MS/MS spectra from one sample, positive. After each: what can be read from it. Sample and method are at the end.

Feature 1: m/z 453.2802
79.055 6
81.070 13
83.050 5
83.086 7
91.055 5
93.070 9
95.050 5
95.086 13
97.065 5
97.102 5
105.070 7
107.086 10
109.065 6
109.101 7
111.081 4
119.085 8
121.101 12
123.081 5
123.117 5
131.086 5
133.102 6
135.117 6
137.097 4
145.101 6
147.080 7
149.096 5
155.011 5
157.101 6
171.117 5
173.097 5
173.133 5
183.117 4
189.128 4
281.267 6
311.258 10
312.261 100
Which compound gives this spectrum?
The ion is C21H43NO7P+. What was isolated is the M+1 isotope of that ion. Retention 590 s.

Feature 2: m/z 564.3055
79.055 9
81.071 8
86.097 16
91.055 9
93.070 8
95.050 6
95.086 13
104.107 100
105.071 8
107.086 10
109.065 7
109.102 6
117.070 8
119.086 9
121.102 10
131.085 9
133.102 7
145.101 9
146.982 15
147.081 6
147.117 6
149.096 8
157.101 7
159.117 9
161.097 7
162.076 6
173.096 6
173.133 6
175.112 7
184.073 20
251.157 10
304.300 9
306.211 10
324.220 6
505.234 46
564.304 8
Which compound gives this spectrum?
A weak lead: LPC 20:5, C28H48NO7P, [M+Na]+. Retention 588 s.
Fragment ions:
  79.055: C6H7+
  81.071: C6H9+
  86.097: C5H12N+
  91.055: C7H7+
  93.070: C7H9+
  95.050: C6H7O+
  95.086: C7H11+
  104.107: C5H14NO+
  105.071: C8H9+
  107.086: C8H11+
  109.065: C7H9O+
  109.102: C8H13+
  117.070: C9H9+
  119.086: C9H11+
  121.102: C9H13+
  131.085: C10H11+
  133.102: C10H13+
  145.101: C11H13+
  146.982: C2H5NaO4P+
  147.081: C10H11O+
  147.117: C11H15+
  149.096: C10H13O+
  157.101: C12H13+
  159.117: C12H15+
  161.097: C11H13O+
  162.076: C6H12NO4+
  173.096: C12H13O+
  173.133: C13H17+
  175.112: C12H15O+
  304.300: C21H38N+
  505.234: C25H39NaO7P+ loss of C3H9N
  564.304: C28H48NNaO7P+ precursor

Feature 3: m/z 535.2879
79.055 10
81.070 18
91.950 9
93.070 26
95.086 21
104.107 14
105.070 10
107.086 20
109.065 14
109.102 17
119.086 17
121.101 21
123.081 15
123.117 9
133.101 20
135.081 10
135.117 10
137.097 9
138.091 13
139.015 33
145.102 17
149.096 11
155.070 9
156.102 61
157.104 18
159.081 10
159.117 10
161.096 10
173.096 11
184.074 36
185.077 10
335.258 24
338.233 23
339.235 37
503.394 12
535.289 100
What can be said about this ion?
Low-mass fragments fit 159.117 C12H15+, 156.102 C8H14NO2+, 149.096 C10H13O+, 145.102 C11H13+, 138.091 C8H12NO+, 137.097 C9H13O+, 135.081 C9H11O+, 133.101 C10H13+, 123.117 C9H15+, 123.081 C8H11O+, 121.101 C9H13+, 119.086 C9H11+, 109.102 C8H13+, 109.065 C7H9O+, 107.086 C8H11+, 105.070 C8H9+, 104.107 C5H14NO+, 95.086 C7H11+, 93.070 C7H9+, 81.070 C6H9+, 79.055 C6H7+. Possible markers: 104.107 (choline). Retention 588 s.

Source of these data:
Source given for the study: environmental samples
Instrument: Q Exactive
Preparation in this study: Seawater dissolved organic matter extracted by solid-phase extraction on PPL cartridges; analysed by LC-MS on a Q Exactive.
Material: seawater dissolved organic matter
Setting: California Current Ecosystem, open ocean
Extract: solid-phase extraction, PPL cartridge
Study: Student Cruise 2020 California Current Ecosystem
Keywords: DOM, Ocean, CCE
